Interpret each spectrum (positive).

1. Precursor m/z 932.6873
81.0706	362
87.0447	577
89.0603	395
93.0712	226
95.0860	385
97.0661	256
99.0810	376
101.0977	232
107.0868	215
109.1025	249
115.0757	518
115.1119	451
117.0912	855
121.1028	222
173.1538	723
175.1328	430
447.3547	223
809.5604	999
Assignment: Fragments with one fitting formula: 173.1538 C10H21O2+, 117.0912 C6H13O2+, 115.1119 C7H15O+, 115.0757 C6H11O2+, 99.0810 C6H11O+, 95.0860 C7H11+, 89.0603 C4H9O2+, 87.0447 C4H7O2+, 81.0706 C6H9+. Possible markers: 89.0603 (polyethylene glycol unit). No formula scored well. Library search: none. It comes off at 362 s.

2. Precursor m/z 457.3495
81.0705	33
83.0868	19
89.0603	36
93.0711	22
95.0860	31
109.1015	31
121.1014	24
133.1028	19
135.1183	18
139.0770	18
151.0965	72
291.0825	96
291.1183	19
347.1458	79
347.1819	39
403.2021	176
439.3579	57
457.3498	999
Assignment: The ion is C24H50NaO6+. Another ion of the same compound would help confirm this. It comes off at 363 s.

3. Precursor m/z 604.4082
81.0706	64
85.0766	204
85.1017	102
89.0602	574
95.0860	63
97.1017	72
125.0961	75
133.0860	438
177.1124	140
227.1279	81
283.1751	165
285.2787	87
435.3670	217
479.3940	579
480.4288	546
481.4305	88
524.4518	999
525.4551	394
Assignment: Best ion formula, uncertain: C28H62NO10S+. This spectrum alone may not be enough to confirm it. It comes off at 363 s.
Chance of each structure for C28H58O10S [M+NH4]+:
  CCCCCCCCCCCCCCCCOCCOCCOCCOCCOCCOCCOS(=O)(=O)O 0.36
  other 0.64
Peak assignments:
  m/z 81.0706 C6H9+
  m/z 85.1017 C6H13+
  m/z 89.0602 C4H9O2+
  m/z 95.0860 C7H11+
  m/z 97.1017 C7H13+
  m/z 177.1124 C8H17O4+
  m/z 227.1279 C12H19O4+
  m/z 283.1751 C12H27O7+
  m/z 285.2787 C18H37O2+
  m/z 435.3670 C24H51O6+
  m/z 479.3940 C26H55O7+

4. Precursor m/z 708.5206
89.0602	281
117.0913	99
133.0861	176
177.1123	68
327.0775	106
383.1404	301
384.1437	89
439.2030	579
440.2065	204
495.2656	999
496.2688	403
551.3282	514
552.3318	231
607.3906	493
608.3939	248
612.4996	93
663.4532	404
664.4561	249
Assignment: Fragments with one fitting formula: 117.0913 C6H13O2+, 89.0602 C4H9O2+. Possible markers: 89.0602 (polyethylene glycol unit). No formula scored well. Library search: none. It comes off at 365 s.

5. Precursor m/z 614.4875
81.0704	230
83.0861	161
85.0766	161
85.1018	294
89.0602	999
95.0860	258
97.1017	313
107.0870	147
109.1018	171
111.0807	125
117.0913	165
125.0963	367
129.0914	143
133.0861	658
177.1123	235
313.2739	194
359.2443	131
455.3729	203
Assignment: Fragments with one fitting formula: 129.0914 C7H13O2+, 117.0913 C6H13O2+, 111.0807 C7H11O+, 109.1018 C8H13+, 97.1017 C7H13+, 95.0860 C7H11+, 89.0602 C4H9O2+, 85.1018 C6H13+, 85.0766 C4H9N2+, 83.0861 C6H11+, 81.0704 C6H9+. Possible markers: 89.0602 (polyethylene glycol unit). No formula scored well. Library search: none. It comes off at 367 s.

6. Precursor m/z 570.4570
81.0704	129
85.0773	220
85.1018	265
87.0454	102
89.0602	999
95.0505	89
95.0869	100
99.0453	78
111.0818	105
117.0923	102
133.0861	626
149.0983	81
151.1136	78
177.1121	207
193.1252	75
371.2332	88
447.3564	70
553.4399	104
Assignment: Best ion formula, uncertain: C29H64NO9+. This spectrum alone may not be enough to confirm it. It comes off at 367 s.
Chance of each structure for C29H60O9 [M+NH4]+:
  CCCCCCCCCCCCCOCCOCCOCCOCCOCCOCCOCCOCCO 0.11
  CC(C)CCCCCCCCCCOCCOCCOCCOCCOCCOCCOCCOCCO 0.04
  other 0.85
Peak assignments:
  m/z 81.0704 C6H9+
  m/z 85.1018 C6H13+
  m/z 89.0602 C4H9O2+
  m/z 177.1121 C8H17O4+

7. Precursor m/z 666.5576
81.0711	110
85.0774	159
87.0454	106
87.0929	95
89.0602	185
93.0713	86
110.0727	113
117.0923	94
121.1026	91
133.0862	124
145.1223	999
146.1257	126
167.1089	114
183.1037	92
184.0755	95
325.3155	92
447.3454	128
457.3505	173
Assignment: Fragments with one fitting formula: 145.1223 C8H17O2+, 89.0602 C4H9O2+. Possible markers: 89.0602 (polyethylene glycol unit). No formula scored well. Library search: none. It comes off at 369 s.

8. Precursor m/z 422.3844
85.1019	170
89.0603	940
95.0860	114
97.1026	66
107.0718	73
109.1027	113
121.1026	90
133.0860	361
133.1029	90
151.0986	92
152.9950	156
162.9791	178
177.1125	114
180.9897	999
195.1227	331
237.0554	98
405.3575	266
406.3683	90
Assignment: Best ion formula, uncertain: C23H52NO5+. It comes off at 375 s.
Peak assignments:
  m/z 85.1019 C6H13+
  m/z 95.0860 C7H11+
  m/z 195.1227 C8H19O5+
  m/z 405.3575 C23H49O5+ (NH3 lost)

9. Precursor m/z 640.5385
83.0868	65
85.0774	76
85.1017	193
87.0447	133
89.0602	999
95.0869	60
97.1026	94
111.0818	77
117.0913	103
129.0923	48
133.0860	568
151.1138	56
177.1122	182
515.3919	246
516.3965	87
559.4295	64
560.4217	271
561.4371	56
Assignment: Ion C34H74NO9+, likely [M+NH4]+ of C34H70O9; structure open. Class: Organooxygen compounds. It comes off at 379 s.
Chance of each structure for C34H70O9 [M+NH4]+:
  CCCCCCCCCCCCCCCCCCOCCOCCOCCOCCOCCOCCOCCOCCO 0.29
  CCCCCCCCCCCCCCCOCC(C)OCC(C)OCC(C)OCCOCCOCCOCCOCCO 0.07
  CCCCCCCCCCCCCCCCOCC(C)OCC(C)OCCOCCOCCOCCOCCOCCO 0.04
  other 0.60
Peak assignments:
  m/z 85.1017 C6H13+
  m/z 87.0447 C4H7O2+
  m/z 117.0913 C6H13O2+

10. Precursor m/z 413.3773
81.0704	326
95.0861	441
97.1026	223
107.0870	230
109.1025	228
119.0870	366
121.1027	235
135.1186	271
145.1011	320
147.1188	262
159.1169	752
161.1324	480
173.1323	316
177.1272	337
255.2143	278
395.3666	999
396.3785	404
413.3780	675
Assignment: The ion is C29H49O+. Class: Steroids and steroid derivatives. A better scan would help confirm this. It comes off at 381 s.
Peak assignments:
  m/z 81.0704 C6H9+
  m/z 95.0861 C7H11+
  m/z 145.1011 C11H13+
  m/z 159.1169 C12H15+
  m/z 161.1324 C12H17+
  m/z 173.1323 C13H17+
  m/z 177.1272 C12H17O+
  m/z 395.3666 C29H47+ (H2O lost)
  m/z 413.3780 C29H49O+ (precursor)

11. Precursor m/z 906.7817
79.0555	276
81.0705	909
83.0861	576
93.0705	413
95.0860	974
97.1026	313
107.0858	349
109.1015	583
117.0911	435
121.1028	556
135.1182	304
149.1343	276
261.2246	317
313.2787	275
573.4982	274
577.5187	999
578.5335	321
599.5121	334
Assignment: Fragments with one fitting formula: 117.0911 C6H13O2+, 109.1015 C8H13+, 107.0858 C8H11+, 95.0860 C7H11+, 93.0705 C7H9+, 83.0861 C6H11+, 81.0705 C6H9+. No formula scored well. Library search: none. It comes off at 396 s.

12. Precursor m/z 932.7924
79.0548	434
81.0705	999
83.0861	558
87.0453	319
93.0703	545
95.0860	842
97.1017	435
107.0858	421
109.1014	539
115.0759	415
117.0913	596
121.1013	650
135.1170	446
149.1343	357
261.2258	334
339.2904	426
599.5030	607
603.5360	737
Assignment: Best ion formula, uncertain: C57H106NO8+. It comes off at 414 s.
Peak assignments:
  m/z 79.0548 C6H7+
  m/z 81.0705 C6H9+
  m/z 83.0861 C6H11+
  m/z 93.0703 C7H9+
  m/z 95.0860 C7H11+
  m/z 97.1017 C7H13+
  m/z 107.0858 C8H11+
  m/z 109.1014 C8H13+
  m/z 115.0759 C6H11O2+
  m/z 117.0913 C6H13O2+
  m/z 135.1170 C10H15+
  m/z 339.2904 C21H39O3+
  m/z 599.5030 C39H67O4+
  m/z 603.5360 C39H71O4+

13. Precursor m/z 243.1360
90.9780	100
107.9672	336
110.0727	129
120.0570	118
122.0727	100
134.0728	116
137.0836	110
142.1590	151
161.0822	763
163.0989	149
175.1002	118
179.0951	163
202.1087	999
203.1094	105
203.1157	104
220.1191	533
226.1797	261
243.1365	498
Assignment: The ion is C12H15N6+. Another ion of the same compound would help confirm this. It comes off at 432 s.

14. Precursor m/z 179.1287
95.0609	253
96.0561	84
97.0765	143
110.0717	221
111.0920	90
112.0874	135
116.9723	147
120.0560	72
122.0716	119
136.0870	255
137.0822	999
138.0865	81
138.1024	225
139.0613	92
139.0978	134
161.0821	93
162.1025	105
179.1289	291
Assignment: The ion is C9H15N4+. A better scan would help confirm this. It comes off at 444 s.
Peak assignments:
  m/z 95.0609 C5H7N2+ (C4H8N2 lost)
  m/z 96.0561 C4H6N3+ (C5H9N lost)
  m/z 97.0765 C5H9N2+ (C4H6N2 lost)
  m/z 110.0717 C5H8N3+ (C4H7N lost)
  m/z 111.0920 C6H11N2+ (C3H4N2 lost)
  m/z 112.0874 C5H10N3+ (C4H5N lost)
  m/z 120.0560 C6H6N3+ (C3H9N lost)
  m/z 122.0716 C6H8N3+ (C3H7N lost)
  m/z 136.0870 C7H10N3+ (C2H5N lost)
  m/z 137.0822 C6H9N4+ (C3H6 lost)
  m/z 138.1024 C7H12N3+ (C2H3N lost)
  m/z 139.0978 C6H11N4+ (C3H4 lost)
  m/z 162.1025 C9H12N3+ (NH3 lost)
  m/z 179.1289 C9H15N4+ (precursor)

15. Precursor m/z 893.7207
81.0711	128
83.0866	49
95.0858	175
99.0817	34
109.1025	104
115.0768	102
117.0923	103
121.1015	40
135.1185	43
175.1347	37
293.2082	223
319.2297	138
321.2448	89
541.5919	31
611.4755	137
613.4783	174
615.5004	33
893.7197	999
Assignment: Fragments with one fitting formula: 95.0858 C7H11+. No formula scored well. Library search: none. It comes off at 446 s.

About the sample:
Source given for the study: environmental samples
Instrument: Q-Exactive
Preparation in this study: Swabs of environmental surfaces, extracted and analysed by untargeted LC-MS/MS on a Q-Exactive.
Material: environmental swab
Setting: human habitat
Study: MS Human Habitat Group 2
